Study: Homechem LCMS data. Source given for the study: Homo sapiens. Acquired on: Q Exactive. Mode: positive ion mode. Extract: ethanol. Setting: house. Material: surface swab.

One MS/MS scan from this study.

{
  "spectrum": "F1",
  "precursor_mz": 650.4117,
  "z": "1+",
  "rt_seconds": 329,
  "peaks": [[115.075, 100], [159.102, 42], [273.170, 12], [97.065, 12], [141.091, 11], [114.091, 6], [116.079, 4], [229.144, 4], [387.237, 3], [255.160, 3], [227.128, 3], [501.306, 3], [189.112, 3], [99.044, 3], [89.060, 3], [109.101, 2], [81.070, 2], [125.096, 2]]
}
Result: Best ion formula, uncertain: C32H60NO12+. (p = 0.56).
Peak formulas, by exact mass: 97.065 C6H9O+; 115.075 C6H11O2+; 141.091 C8H13O2+; 159.102 C8H15O3+; 273.170 C14H25O5+
